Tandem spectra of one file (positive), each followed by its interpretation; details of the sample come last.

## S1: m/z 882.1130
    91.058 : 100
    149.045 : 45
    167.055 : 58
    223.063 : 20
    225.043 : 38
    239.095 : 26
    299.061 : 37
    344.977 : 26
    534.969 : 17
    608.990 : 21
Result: Likely siloxane background ion. Estimated probability 0.95. Retention 12.3 min.

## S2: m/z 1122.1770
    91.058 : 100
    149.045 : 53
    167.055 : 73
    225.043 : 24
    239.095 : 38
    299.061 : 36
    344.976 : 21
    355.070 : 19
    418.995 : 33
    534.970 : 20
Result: Likely siloxane background ion. Estimated probability 0.95. Retention 12.3 min.

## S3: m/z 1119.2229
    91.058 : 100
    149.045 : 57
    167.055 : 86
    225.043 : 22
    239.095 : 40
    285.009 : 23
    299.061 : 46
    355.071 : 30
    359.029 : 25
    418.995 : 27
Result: Likely siloxane background ion. Estimated probability 0.95. Retention 12.4 min.

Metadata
Source given for the study: environmental samples
Instrument: Q Exactive
Preparation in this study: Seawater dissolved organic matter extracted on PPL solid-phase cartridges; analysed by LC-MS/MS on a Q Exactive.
Setting: coastal survey (SMART)
Extract: PPL solid phase extraction
Material: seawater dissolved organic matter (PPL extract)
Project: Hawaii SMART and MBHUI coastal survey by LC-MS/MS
